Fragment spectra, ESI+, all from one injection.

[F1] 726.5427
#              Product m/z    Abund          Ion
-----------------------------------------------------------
1              337.2734       100
2              95.0858        40             C7H11+
3              81.0705        33             C6H9+
4              67.0549        24             C5H7+
5              83.0861        21             C6H11+
6              69.0705        21             C5H9+
7              390.2772       20             C20H41NO4P+
8              184.0734       19             C5H15NO4P+
9              57.0706        16             C4H9+
10             292.2995       15
11             93.0704        15             C7H9+
12             55.0549        14             C4H7+
13             71.0861        11             C5H11+
14             133.1010       10             C10H13+
15             119.0857       9              C9H11+
16             97.1018        9              C7H13+
17             79.0549        8              C6H7+
18             57.0343        8              C3H5O+
19             109.1011       8              C8H13+
20             469.1342       7
21             123.1176       7              C9H15+
22             381.0254       7
23             147.1177       7              C11H15+
24             532.0523       6
25             333.0905       6
26             164.0086       6
27             377.3793       6              C26H49O+
28             171.9105       6
What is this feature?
Composition C41H77NO7P+; not identified further. Class: Glycerophospholipids. Elutes at 1348 s.

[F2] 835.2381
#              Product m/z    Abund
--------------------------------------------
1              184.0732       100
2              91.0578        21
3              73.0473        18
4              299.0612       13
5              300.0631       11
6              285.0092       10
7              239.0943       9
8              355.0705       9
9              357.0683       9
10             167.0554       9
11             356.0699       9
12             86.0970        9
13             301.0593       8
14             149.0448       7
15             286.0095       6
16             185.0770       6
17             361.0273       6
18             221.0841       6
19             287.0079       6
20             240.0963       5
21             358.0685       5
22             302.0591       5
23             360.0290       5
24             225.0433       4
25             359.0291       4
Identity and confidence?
Low-mass fragments fit 149.0448 C5H9O5+, 86.0970 C5H12N+. Elutes at 1348 s.

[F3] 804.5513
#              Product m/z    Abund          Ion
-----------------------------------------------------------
1              184.0733       100
2              146.9818       37             C2H5NaO4P+
3              86.0969        20             C5H12N+
4              621.4858       8
5              185.0775       6
Identity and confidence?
Best ion formula, uncertain: C44H80NNaO8P+. Class: Glycerophospholipids. Elutes at 1350 s.

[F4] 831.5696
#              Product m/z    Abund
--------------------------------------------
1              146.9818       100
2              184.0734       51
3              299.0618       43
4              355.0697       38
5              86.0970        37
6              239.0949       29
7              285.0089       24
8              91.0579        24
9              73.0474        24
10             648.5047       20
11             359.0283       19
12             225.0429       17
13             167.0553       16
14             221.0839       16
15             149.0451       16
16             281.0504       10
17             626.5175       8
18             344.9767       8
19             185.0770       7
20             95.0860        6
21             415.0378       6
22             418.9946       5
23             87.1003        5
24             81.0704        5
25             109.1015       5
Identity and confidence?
Reads as siloxane background ion. Elutes at 1352 s.

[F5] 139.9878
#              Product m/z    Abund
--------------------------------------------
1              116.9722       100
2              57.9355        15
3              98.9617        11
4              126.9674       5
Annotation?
Reads as inorganic or metal-containing ion. Elutes at 1352 s.

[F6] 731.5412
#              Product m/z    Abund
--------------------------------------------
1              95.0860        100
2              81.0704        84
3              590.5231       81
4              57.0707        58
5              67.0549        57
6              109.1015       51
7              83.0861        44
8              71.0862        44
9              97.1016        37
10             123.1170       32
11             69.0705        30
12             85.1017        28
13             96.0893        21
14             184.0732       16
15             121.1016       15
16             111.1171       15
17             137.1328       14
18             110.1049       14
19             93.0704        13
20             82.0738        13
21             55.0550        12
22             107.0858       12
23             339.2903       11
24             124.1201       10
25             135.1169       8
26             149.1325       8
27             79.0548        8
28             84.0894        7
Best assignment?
Composition C40H77NO8P+; not identified further. Class: Glycerophospholipids. What was isolated is the M+1 isotope of that ion. Elutes at 1353 s.

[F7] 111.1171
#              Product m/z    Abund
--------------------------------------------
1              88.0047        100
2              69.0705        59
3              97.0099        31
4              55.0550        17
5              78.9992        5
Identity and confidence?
Composition C8H15+; not identified further. Some main peaks are unassigned, so the spectrum may be mixed. Elutes at 1357 s.

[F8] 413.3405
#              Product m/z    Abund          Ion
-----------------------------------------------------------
1              339.3047       100            C25H39+
2              381.3152       62
3              353.3207       54             C26H41+
4              133.1011       38             C10H13+
5              413.3411       30             precursor
6              95.0859        26             C7H11+
7              145.1013       24             C11H13+
8              109.1018       21             C8H13+
9              187.1123       18             C13H15O+
10             147.1169       15             C11H15+
11             83.0861        14             C6H11+
12             199.1492       13             C15H19+
13             395.3146       11
14             131.0862       11             C10H11+
15             363.3033       11
16             173.0966       10             C12H13O+
17             135.1171       10             C10H15+
18             107.0856       10             C8H11+
19             81.0705        10             C6H9+
20             219.2114       9              C16H27+
21             241.1579       9
22             159.1171       9              C12H15+
23             213.1633       9
24             205.1954       8              C15H25+
25             161.0967       8              C11H13O+
26             57.0707        8              C4H9+
27             71.0862        8              C5H11+
28             227.1837       8
Which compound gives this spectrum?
Best ion formula, uncertain: C28H45O2+. Elutes at 1357 s.
Chance of each structure for C28H44O2 [M+H]+: 1alpha-hydroxyvitamin D2, C=C1C(=CC=C2CCCC3(C)C2CCC3C(C)C=CC(C)C(C)C)CC(O)CC1O (0.46); 25-hydroxyvitamin D2, C=C1CCC(O)CC1=CC=C1CCCC2(C)C1CCC2C(C)C=CC(C)C(C)(C)O (0.17); other (0.37)

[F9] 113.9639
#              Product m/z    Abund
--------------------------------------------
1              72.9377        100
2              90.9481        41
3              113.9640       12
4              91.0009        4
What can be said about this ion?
Probably not a sample metabolite as such: iron adduct ion, FeC2H4NO+. Elutes at 1358 s.

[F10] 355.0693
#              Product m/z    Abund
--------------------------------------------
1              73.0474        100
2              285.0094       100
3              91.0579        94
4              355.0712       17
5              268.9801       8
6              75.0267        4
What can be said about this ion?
Reads as siloxane background ion. Elutes at 1360 s.

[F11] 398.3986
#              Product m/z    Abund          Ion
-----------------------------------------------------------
1              69.0705        100            C5H9+
2              83.0861        77             C6H11+
3              97.1016        76             C7H13+
4              57.0707        70             C4H9+
5              71.0862        46             C5H11+
6              55.0550        39             C4H7+
7              85.1016        28             C6H13+
8              111.1174       25             C8H15+
9              194.1506       4
Annotation?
Best ion formula, uncertain: C25H52NO2+. Elutes at 1360 s.

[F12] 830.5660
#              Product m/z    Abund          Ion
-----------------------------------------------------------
1              146.9818       100            C2H5NaO4P+
2              86.0969        38             C5H12N+
3              184.0733       25
4              647.5011       17
5              625.5193       7
6              95.0860        6              C7H11+
Annotation?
Likely the lipid PC 38:5 (C46H82NO8P, [M+Na]+). Elutes at 1360 s.

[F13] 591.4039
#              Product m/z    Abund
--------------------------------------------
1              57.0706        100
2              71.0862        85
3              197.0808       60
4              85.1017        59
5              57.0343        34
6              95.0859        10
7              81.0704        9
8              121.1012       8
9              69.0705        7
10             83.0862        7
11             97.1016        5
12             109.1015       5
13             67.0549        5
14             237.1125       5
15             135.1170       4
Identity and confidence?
Low-mass fragments fit 121.1012 C9H13+, 109.1015 C8H13+, 97.1016 C7H13+, 95.0859 C7H11+, 85.1017 C6H13+, 83.0862 C6H11+, 81.0704 C6H9+, 71.0862 C5H11+, 69.0705 C5H9+. Elutes at 1361 s.

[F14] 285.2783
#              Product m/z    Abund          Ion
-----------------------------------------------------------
1              57.0707        100            C4H9+
2              285.2781       77             precursor
3              103.0756       53             C5H11O2+
4              71.0862        52             C5H11+
5              83.0860        28             C6H11+
6              85.1017        28             C6H13+
7              69.0706        24             C5H9+
8              117.0914       24             C6H13O2+
9              97.1016        23             C7H13+
10             55.0550        19             C4H7+
11             95.0858        14             C7H11+
12             121.1012       12             C9H13+
13             89.0600        10
14             97.0650        9              C6H9O+
15             125.0966       9              C8H13O+
16             81.0705        9              C6H9+
17             111.0807       9              C7H11O+
18             135.1172       8              C10H15+
19             131.1063       7              C7H15O2+
20             99.0807        6              C6H11O+
21             109.1015       6              C8H13+
22             177.1645       6
23             59.0498        6              C3H7O+
24             148.8555       5
25             61.9998        5
Best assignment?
[M+H]+ of C18H36O2; a weak lead is stearic acid, CCCCCCCCCCCCCCCCCC(=O)O or something close to it. Class: Fatty Acyls. Elutes at 1362 s.
Chance of each structure for C18H36O2 [M+H]+: stearic acid, CCCCCCCCCCCCCCCCCC(=O)O (0.51); ethyl hexadecanoate, CCCCCCCCCCCCCCCC(=O)OCC (0.06); other (0.43)

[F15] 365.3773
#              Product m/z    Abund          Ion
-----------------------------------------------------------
1              95.0859        100            C7H11+
2              83.0861        71             C6H11+
3              109.1015       68             C8H13+
4              81.0704        67             C6H9+
5              97.1015        43             C7H13+
6              57.0707        40             C4H9+
7              69.0705        30             C5H9+
8              71.0862        26             C5H11+
9              67.0549        25             C5H7+
10             123.1170       22             C9H15+
11             111.1172       20             C8H15+
12             85.1017        17             C6H13+
13             55.0549        16             C4H7+
14             71.0497        10             C4H7O+
15             137.1322       9              C10H17+
16             125.1328       5              C9H17+
17             85.0652        5              C5H9O+
18             127.0199       5
19             165.1631       4
20             226.0476       4
Which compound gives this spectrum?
Best ion formula, uncertain: C25H49O+. Elutes at 1363 s.
Chance of each structure for C25H48O [M+H]+: pentacos-10-enal, CCCCCCCCCCCCCCC=CCCCCCCCCC=O (0.12); pentacos-16-en-2-one, CCCCCCCCC=CCCCCCCCCCCCCCC(C)=O (0.04); other (0.84)

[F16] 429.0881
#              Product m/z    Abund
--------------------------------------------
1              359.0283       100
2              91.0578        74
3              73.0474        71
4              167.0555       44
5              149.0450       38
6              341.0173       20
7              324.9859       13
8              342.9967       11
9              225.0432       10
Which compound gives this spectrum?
Reads as siloxane background ion. Elutes at 1365 s.

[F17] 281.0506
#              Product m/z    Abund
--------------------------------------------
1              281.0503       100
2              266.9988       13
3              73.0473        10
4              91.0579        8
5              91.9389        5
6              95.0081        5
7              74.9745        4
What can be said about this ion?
Reads as siloxane background ion. Elutes at 1366 s.

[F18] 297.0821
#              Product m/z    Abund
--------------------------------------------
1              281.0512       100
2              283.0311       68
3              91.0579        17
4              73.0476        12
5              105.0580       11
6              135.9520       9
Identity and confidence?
Reads as siloxane background ion. Elutes at 1366 s.

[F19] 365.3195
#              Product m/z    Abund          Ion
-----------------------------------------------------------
1              365.3203       100            precursor
2              157.1013       71             C12H13+
3              159.1168       48             C12H15+
4              95.0859        22             C7H11+
5              81.0705        17             C6H9+
6              109.1016       10             C8H13+
7              69.0705        7              C5H9+
8              171.1170       7              C13H15+
9              123.1169       6              C9H15+
10             111.1171       6              C8H15+
11             197.1326       6              C15H17+
12             211.1482       6              C16H19+
13             83.0860        6              C6H11+
14             97.1016        6              C7H13+
15             225.1645       4              C17H21+
16             199.1485       4              C15H19+
17             253.1942       4
18             213.1643       4              C16H21+
19             155.0855       4              C12H11+
20             183.1170       3              C14H15+
21             137.1323       3              C10H17+
22             57.0706        3              C4H9+
Identity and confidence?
Best ion formula, uncertain: C27H41+. Elutes at 1367 s.

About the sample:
Sample origin: Caenorhabditis elegans
Instrument: Q Exactive HF
Genotype: wild type (N2)
Method: MS2 acquisition: top5
Material: worm body (endo-metabolome)
Dataset: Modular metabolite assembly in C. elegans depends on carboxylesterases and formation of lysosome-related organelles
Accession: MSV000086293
